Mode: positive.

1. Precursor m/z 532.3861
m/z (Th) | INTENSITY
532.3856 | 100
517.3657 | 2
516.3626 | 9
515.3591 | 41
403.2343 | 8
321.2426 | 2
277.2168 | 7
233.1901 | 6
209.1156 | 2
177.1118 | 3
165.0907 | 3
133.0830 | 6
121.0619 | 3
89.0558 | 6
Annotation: [M+NH4]+ of C28H50O8, probably CC(C)(C)CC(C)(C)c1ccc(OCCOCCOCCOCCOCCOCCOCCO)cc1. Likely class: Benzene and substituted derivatives. (p = 0.76). Eluted at 13.7 min.
Possible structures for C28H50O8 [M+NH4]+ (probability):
- CC(C)(C)CC(C)(C)c1ccc(OCCOCCOCCOCCOCCOCCOCCO)cc1: 0.76
- CCCCCC(C)(C)c1ccc(OCCOCCOCCOCCOCCOCCOCCO)cc1: 0.04
- not listed: 0.20
Peaks:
- 532.3856 precursor
- 515.3591 C28H51O8+ loss of NH3
- 403.2343 C20H35O8+ (*c1ccc(OCCOCCOCCOCCOCCOCCOCCO)cc1)
- 277.2168 C18H29O2+ (*CCOCCOc1ccc(C(C)(C)CC(C)(C)C)cc1)
- 209.1156 C12H17O3+
- 165.0907 C10H13O2+

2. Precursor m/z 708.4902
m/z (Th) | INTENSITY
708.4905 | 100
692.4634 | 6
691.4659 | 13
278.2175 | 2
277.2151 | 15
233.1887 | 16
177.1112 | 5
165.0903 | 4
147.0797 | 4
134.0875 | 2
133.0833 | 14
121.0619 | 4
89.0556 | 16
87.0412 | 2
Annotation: Composition C36H70NO12+; not identified further. (p = 0.98). Eluted at 13.6 min.
Peaks:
- 691.4659 C36H67O12+ loss of NH3
- 277.2151 C18H29O2+
- 177.1112 C8H17O4+
- 165.0903 C10H13O2+
- 147.0797 C10H11O+

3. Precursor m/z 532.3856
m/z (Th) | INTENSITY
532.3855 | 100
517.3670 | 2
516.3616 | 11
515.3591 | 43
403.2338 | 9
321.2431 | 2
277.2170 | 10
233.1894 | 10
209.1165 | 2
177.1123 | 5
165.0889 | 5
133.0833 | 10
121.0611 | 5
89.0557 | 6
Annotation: [M+NH4]+ of C28H50O8, probably CC(C)(C)CC(C)(C)c1ccc(OCCOCCOCCOCCOCCOCCOCCO)cc1. Likely class: Benzene and substituted derivatives. (p = 0.76). Eluted at 13.6 min.
Possible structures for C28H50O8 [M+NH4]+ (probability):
- CC(C)(C)CC(C)(C)c1ccc(OCCOCCOCCOCCOCCOCCOCCO)cc1: 0.76
- CCCCCC(C)(C)c1ccc(OCCOCCOCCOCCOCCOCCOCCO)cc1: 0.04
- not listed: 0.20
Peaks:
- 532.3855 precursor
- 515.3591 C28H51O8+ loss of NH3
- 403.2338 C20H35O8+ (*c1ccc(OCCOCCOCCOCCOCCOCCOCCO)cc1)
- 277.2170 C18H29O2+ (*CCOCCOc1ccc(C(C)(C)CC(C)(C)C)cc1)
- 209.1165 C12H17O3+
- 165.0889 C10H13O2+

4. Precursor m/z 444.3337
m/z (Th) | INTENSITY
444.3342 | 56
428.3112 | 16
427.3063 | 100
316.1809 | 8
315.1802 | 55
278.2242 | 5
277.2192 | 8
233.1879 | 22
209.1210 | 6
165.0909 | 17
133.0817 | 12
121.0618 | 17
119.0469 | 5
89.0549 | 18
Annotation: [M+NH4]+ of C24H42O6, probably CC(C)(C)CC(C)(C)c1ccc(OCCOCCOCCOCCOCCO)cc1. (p = 0.73). Eluted at 13.7 min.
Possible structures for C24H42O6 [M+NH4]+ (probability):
- CC(C)(C)CC(C)(C)c1ccc(OCCOCCOCCOCCOCCO)cc1: 0.73
- CCCCCC(C)(C)c1ccc(OCCOCCOCCOCCOCCO)cc1: 0.05
- not listed: 0.22
Peaks:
- 444.3342 precursor
- 427.3063 C24H43O6+ loss of NH3
- 315.1802 C16H27O6+ (*c1ccc(OCCOCCOCCOCCOCCO)cc1)
- 165.0909 C10H13O2+

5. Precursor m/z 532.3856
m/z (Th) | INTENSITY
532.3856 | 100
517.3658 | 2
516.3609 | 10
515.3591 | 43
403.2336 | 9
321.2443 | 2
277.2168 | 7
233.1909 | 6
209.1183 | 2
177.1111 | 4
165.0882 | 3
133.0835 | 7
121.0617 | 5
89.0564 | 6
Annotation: [M+NH4]+ of C28H50O8, probably CC(C)(C)CC(C)(C)c1ccc(OCCOCCOCCOCCOCCOCCOCCO)cc1. Likely class: Benzene and substituted derivatives. (p = 0.76). Eluted at 13.6 min.
Possible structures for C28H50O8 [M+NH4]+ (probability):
- CC(C)(C)CC(C)(C)c1ccc(OCCOCCOCCOCCOCCOCCOCCO)cc1: 0.76
- CCCCCC(C)(C)c1ccc(OCCOCCOCCOCCOCCOCCOCCO)cc1: 0.04
- not listed: 0.20
Peaks:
- 532.3856 precursor
- 515.3591 C28H51O8+ loss of NH3
- 403.2336 C20H35O8+ (*c1ccc(OCCOCCOCCOCCOCCOCCOCCO)cc1)
- 277.2168 C18H29O2+ (*CCOCCOc1ccc(C(C)(C)CC(C)(C)C)cc1)

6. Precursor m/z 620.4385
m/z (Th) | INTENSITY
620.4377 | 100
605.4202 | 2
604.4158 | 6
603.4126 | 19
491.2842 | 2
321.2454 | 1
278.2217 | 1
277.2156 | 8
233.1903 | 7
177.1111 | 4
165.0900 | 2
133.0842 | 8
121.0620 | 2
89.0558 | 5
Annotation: Tentatively Igepal CA, CC(C)(C)CC(C)(C)c1ccc(OCCOCCOCCOCCOCCOCCOCCOCCOCCO)cc1 (C32H58O10, [M+NH4]+). Likely class: Benzene and substituted derivatives. (p = 0.60). Eluted at 13.5 min.
Possible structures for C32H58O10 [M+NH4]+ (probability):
- Igepal CA, CC(C)(C)CC(C)(C)c1ccc(OCCOCCOCCOCCOCCOCCOCCOCCOCCO)cc1: 0.60
- CCCCCCCCc1ccc(OCCOCCOCCOCCOCCOCCOCCOCCOCCO)cc1: 0.13
- not listed: 0.27
Peaks:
- 620.4377 precursor
- 603.4126 C32H59O10+ loss of NH3
- 491.2842 C24H43O10+
- 277.2156 C18H29O2+
- 177.1111 C8H17O4+
- 165.0900 C10H13O2+

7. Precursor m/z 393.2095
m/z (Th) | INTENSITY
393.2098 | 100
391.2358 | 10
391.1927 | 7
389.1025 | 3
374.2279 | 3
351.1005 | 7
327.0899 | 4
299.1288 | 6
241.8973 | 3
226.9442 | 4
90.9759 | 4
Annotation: Composition C16H34NaO9+; not identified further. Another ion of the same compound would help confirm this. Eluted at 13.5 min.

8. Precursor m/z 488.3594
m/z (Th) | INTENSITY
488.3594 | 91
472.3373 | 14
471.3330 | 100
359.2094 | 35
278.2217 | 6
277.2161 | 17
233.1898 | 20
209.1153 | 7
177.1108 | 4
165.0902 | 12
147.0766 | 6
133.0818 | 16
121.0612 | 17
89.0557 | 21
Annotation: [M+NH4]+ of C26H46O7, probably CC(C)(C)CC(C)(C)c1ccc(OCCOCCOCCOCCOCCOCCO)cc1. (p = 0.76). Eluted at 13.6 min.
Possible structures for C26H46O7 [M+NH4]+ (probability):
- CC(C)(C)CC(C)(C)c1ccc(OCCOCCOCCOCCOCCOCCO)cc1: 0.76
- not listed: 0.24
Peaks:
- 488.3594 precursor
- 471.3330 C26H47O7+ loss of NH3
- 209.1153 C12H17O3+
- 165.0902 C10H13O2+

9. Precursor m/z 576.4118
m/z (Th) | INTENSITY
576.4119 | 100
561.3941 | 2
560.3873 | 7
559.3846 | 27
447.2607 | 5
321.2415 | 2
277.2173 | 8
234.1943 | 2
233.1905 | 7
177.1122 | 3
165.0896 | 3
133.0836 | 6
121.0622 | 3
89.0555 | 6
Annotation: [M+NH4]+ of C30H54O9, probably Anapoe-X-114, CC(C)(C)CC(C)(C)c1ccc(OCCOCCOCCOCCOCCOCCOCCOCCO)cc1. (p = 0.75). Eluted at 13.6 min.
Possible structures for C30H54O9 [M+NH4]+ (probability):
- Anapoe-X-114, CC(C)(C)CC(C)(C)c1ccc(OCCOCCOCCOCCOCCOCCOCCOCCO)cc1: 0.75
- CCCCCCCCc1ccc(OCCOCCOCCOCCOCCOCCOCCOCCO)cc1: 0.04
- not listed: 0.21
Peaks:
- 576.4119 precursor
- 559.3846 C30H55O9+ loss of NH3
- 447.2607 C22H39O9+ (*c1ccc(OCCOCCOCCOCCOCCOCCOCCOCCO)cc1)
- 277.2173 C18H29O2+ (*CCOCCOc1ccc(C(C)(C)CC(C)(C)C)cc1)
- 177.1122 C8H17O4+ (*CCOCCOCCOCCO)
- 165.0896 C10H13O2+

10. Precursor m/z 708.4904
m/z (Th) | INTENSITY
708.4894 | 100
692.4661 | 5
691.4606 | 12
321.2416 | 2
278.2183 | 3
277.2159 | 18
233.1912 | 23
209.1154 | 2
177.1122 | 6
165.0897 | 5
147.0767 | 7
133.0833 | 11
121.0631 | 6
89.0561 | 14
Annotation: Tentatively Octoxynol-11, CC(C)(C)CC(C)(C)c1ccc(OCCOCCOCCOCCOCCOCCOCCOCCOCCOCCOCCO)cc1 (C36H66O12, [M+NH4]+). (p = 0.50). Eluted at 13.6 min.
Possible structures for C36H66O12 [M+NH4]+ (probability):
- Octoxynol-11, CC(C)(C)CC(C)(C)c1ccc(OCCOCCOCCOCCOCCOCCOCCOCCOCCOCCOCCO)cc1: 0.50
- CCCCCCCCc1ccc(OCCOCCOCCOCCOCCOCCOCCOCCOCCOCCOCCO)cc1: 0.11
- not listed: 0.39
Peaks:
- 708.4894 precursor
- 691.4606 C36H67O12+ loss of NH3
- 321.2416 C20H33O3+
- 277.2159 C18H29O2+
- 209.1154 C12H17O3+
- 177.1122 C8H17O4+
- 165.0897 C10H13O2+

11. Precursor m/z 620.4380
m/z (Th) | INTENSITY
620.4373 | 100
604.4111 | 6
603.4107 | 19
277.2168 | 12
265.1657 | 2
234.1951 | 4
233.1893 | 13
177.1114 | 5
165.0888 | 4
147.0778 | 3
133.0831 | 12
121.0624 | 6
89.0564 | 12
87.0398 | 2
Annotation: Tentatively Igepal CA, CC(C)(C)CC(C)(C)c1ccc(OCCOCCOCCOCCOCCOCCOCCOCCOCCO)cc1 (C32H58O10, [M+NH4]+). Likely class: Benzene and substituted derivatives. (p = 0.58). Eluted at 13.6 min.
Possible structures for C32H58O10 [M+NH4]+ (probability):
- Igepal CA, CC(C)(C)CC(C)(C)c1ccc(OCCOCCOCCOCCOCCOCCOCCOCCOCCO)cc1: 0.58
- CCCCCCCCc1ccc(OCCOCCOCCOCCOCCOCCOCCOCCOCCO)cc1: 0.13
- not listed: 0.29
Peaks:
- 620.4373 precursor
- 603.4107 C32H59O10+ loss of NH3
- 277.2168 C18H29O2+
- 177.1114 C8H17O4+
- 165.0888 C10H13O2+

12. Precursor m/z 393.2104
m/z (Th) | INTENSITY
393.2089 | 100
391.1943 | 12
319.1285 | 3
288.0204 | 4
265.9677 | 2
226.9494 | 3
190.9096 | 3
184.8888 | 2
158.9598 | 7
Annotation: Best ion formula, uncertain: C16H34NaO9+. Another ion of the same compound would help confirm this. Eluted at 13.6 min.

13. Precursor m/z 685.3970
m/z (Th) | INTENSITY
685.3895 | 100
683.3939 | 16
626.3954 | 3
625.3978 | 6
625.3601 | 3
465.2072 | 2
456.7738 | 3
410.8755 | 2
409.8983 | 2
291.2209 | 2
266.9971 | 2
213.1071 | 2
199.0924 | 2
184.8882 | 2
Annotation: Composition C34H62KO11+; not identified further. Another ion of the same compound would help confirm this. Eluted at 13.6 min.

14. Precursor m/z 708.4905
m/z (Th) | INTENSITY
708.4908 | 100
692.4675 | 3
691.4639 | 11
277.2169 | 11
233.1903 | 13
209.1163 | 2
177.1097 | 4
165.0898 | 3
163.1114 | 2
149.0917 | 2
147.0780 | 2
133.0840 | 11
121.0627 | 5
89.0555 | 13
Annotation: Tentatively Octoxynol-11, CC(C)(C)CC(C)(C)c1ccc(OCCOCCOCCOCCOCCOCCOCCOCCOCCOCCOCCO)cc1 (C36H66O12, [M+NH4]+). (p = 0.50). Eluted at 13.6 min.
Possible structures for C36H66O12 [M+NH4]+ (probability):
- Octoxynol-11, CC(C)(C)CC(C)(C)c1ccc(OCCOCCOCCOCCOCCOCCOCCOCCOCCOCCOCCO)cc1: 0.50
- CCCCCCCCc1ccc(OCCOCCOCCOCCOCCOCCOCCOCCOCCOCCOCCO)cc1: 0.11
- not listed: 0.39
Peaks:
- 691.4639 C36H67O12+ loss of NH3
- 277.2169 C18H29O2+
- 209.1163 C12H17O3+
- 165.0898 C10H13O2+
- 163.1114 C11H15O+

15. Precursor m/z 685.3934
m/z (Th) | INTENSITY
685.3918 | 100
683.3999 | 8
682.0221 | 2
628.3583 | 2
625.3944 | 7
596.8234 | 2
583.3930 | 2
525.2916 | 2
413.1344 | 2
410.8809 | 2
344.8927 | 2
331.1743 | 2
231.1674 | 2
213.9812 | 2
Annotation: Composition C34H62KO11+; not identified further. Another ion of the same compound would help confirm this. Eluted at 13.7 min.

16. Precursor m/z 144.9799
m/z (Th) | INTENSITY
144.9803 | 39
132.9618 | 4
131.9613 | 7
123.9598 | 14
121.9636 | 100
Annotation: Reads as inorganic or metal-containing ion. This scan alone may not settle the call. (p = 0.74). Eluted at 13.5 min.

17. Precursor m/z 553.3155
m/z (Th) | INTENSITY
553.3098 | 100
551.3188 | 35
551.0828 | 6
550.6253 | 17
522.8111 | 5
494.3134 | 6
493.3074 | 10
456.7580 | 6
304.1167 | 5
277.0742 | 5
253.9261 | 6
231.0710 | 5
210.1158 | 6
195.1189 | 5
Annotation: Composition C28H50KO8+; not identified further. Another ion of the same compound would help confirm this. Eluted at 13.6 min.

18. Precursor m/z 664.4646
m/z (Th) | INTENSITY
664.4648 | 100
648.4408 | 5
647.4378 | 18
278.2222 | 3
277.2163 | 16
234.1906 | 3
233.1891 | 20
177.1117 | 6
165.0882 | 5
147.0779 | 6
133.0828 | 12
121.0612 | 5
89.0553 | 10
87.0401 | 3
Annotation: Tentatively Oxtoxynol-10, CC(C)(C)CC(C)(C)c1ccc(OCCOCCOCCOCCOCCOCCOCCOCCOCCOCCO)cc1 (C34H62O11, [M+NH4]+). (p = 0.59). Eluted at 13.6 min.
Possible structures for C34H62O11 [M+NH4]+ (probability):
- Oxtoxynol-10, CC(C)(C)CC(C)(C)c1ccc(OCCOCCOCCOCCOCCOCCOCCOCCOCCOCCO)cc1: 0.59
- CCCCCCCCc1ccc(OCCOCCOCCOCCOCCOCCOCCOCCOCCOCCO)cc1: 0.10
- CCCCCC(C)(C)c1ccc(OCCOCCOCCOCCOCCOCCOCCOCCOCCOCCO)cc1: 0.04
- not listed: 0.27
Peaks:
- 664.4648 precursor
- 647.4378 C34H63O11+ loss of NH3
- 277.2163 C18H29O2+
- 177.1117 C8H17O4+

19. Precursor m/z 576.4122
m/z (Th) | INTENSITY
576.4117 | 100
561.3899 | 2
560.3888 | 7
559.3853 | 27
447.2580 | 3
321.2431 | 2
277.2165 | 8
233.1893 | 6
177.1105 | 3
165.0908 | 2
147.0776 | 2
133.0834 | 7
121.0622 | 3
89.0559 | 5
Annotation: [M+NH4]+ of C30H54O9, probably Anapoe-X-114, CC(C)(C)CC(C)(C)c1ccc(OCCOCCOCCOCCOCCOCCOCCOCCO)cc1. (p = 0.75). Eluted at 13.5 min.
Possible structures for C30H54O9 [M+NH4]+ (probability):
- Anapoe-X-114, CC(C)(C)CC(C)(C)c1ccc(OCCOCCOCCOCCOCCOCCOCCOCCO)cc1: 0.75
- CCCCCCCCc1ccc(OCCOCCOCCOCCOCCOCCOCCOCCO)cc1: 0.04
- not listed: 0.21
Peaks:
- 576.4117 precursor
- 559.3853 C30H55O9+ loss of NH3
- 447.2580 C22H39O9+ (*c1ccc(OCCOCCOCCOCCOCCOCCOCCOCCO)cc1)
- 277.2165 C18H29O2+ (*CCOCCOc1ccc(C(C)(C)CC(C)(C)C)cc1)
- 177.1105 C8H17O4+ (*CCOCCOCCOCCO)
- 165.0908 C10H13O2+

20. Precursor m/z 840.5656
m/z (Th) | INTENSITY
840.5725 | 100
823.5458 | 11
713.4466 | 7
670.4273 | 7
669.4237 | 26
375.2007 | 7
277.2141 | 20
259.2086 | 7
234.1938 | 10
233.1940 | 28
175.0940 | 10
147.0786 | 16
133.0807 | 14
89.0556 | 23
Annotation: Composition C42H82NO15+; not identified further. This scan alone may not settle the call. Eluted at 13.7 min.

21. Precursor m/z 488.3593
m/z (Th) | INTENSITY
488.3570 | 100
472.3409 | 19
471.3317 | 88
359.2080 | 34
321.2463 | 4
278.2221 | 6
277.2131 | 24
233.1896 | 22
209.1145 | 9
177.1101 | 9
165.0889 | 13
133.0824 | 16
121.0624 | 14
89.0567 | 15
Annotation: [M+NH4]+ of C26H46O7, probably CC(C)(C)CC(C)(C)c1ccc(OCCOCCOCCOCCOCCOCCO)cc1. (p = 0.76). Eluted at 13.6 min.
Possible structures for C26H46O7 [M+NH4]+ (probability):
- CC(C)(C)CC(C)(C)c1ccc(OCCOCCOCCOCCOCCOCCO)cc1: 0.76
- not listed: 0.24
Peaks:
- 488.3570 precursor
- 471.3317 C26H47O7+ loss of NH3
- 359.2080 C18H31O7+ (*c1ccc(OCCOCCOCCOCCOCCOCCO)cc1)
- 209.1145 C12H17O3+
- 165.0889 C10H13O2+

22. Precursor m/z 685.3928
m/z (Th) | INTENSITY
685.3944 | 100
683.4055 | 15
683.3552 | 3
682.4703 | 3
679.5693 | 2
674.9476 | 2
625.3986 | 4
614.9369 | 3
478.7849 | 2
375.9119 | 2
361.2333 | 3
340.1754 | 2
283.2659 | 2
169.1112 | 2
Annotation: Composition C34H62KO11+; not identified further. Another ion of the same compound would help confirm this. Eluted at 13.6 min.

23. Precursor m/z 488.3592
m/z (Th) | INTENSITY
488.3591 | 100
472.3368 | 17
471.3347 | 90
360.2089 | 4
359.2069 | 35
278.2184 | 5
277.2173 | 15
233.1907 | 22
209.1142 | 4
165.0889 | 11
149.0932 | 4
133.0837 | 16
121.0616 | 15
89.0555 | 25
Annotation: Composition C26H50NO7+; not identified further. This scan alone may not settle the call. Eluted at 13.7 min.

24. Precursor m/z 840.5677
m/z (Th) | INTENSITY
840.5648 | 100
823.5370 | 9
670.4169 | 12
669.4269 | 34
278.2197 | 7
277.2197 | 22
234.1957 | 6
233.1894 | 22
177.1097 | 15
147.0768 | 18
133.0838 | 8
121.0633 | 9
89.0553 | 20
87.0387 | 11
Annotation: Composition C42H82NO15+; not identified further. This scan alone may not settle the call. Eluted at 13.7 min.

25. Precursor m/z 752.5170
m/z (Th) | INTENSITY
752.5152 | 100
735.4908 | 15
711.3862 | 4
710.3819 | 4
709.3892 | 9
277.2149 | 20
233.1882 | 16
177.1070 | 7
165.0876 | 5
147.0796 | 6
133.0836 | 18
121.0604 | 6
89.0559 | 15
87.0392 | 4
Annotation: Composition C38H74NO13+; not identified further. This scan alone may not settle the call. Eluted at 13.7 min.

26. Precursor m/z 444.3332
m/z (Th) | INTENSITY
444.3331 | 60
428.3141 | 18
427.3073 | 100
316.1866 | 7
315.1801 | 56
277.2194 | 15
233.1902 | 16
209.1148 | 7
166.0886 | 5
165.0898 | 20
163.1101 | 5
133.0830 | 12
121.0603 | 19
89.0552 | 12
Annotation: [M+NH4]+ of C24H42O6, probably CC(C)(C)CC(C)(C)c1ccc(OCCOCCOCCOCCOCCO)cc1. Likely class: Benzene and substituted derivatives. (p = 0.73). Eluted at 13.7 min.
Possible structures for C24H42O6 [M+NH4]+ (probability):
- CC(C)(C)CC(C)(C)c1ccc(OCCOCCOCCOCCOCCO)cc1: 0.73
- CCCCCC(C)(C)c1ccc(OCCOCCOCCOCCOCCO)cc1: 0.05
- not listed: 0.22
Peaks:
- 444.3331 precursor
- 427.3073 C24H43O6+ loss of NH3
- 315.1801 C16H27O6+ (*c1ccc(OCCOCCOCCOCCOCCO)cc1)
- 209.1148 C12H17O3+
- 165.0898 C10H13O2+
- 163.1101 C11H15O+

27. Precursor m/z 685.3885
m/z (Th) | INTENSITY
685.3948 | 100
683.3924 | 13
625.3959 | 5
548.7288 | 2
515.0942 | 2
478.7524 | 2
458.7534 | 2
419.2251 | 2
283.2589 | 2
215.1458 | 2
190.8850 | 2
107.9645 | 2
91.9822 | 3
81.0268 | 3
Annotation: Composition C34H62KO11+; not identified further. Another ion of the same compound would help confirm this. Eluted at 13.7 min.

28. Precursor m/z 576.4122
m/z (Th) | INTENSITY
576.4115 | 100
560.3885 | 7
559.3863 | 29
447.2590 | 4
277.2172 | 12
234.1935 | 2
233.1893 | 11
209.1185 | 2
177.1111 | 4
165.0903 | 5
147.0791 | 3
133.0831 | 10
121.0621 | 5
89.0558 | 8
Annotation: [M+NH4]+ of C30H54O9, probably Anapoe-X-114, CC(C)(C)CC(C)(C)c1ccc(OCCOCCOCCOCCOCCOCCOCCOCCO)cc1. (p = 0.75). Eluted at 13.5 min.
Possible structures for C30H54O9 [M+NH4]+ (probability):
- Anapoe-X-114, CC(C)(C)CC(C)(C)c1ccc(OCCOCCOCCOCCOCCOCCOCCOCCO)cc1: 0.75
- CCCCCCCCc1ccc(OCCOCCOCCOCCOCCOCCOCCOCCO)cc1: 0.04
- not listed: 0.21
Peaks:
- 576.4115 precursor
- 559.3863 C30H55O9+ loss of NH3
- 447.2590 C22H39O9+ (*c1ccc(OCCOCCOCCOCCOCCOCCOCCOCCO)cc1)
- 277.2172 C18H29O2+ (*CCOCCOc1ccc(C(C)(C)CC(C)(C)C)cc1)
- 177.1111 C8H17O4+ (*CCOCCOCCOCCO)
- 165.0903 C10H13O2+
- 147.0791 C10H11O+

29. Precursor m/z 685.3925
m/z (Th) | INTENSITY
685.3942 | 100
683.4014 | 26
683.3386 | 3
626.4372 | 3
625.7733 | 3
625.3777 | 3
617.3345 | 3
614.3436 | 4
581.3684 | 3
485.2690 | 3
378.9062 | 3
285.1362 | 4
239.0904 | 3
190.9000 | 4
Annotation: Composition C34H62KO11+; not identified further. Another ion of the same compound would help confirm this. Eluted at 13.5 min.

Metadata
Species: Citrus sinensis
MS platform: maXis 4G
Extract: ethanol (100%)
Material: leaf
Dataset: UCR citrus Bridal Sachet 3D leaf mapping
Tags: citrus, orange, HLB, greening, leaf
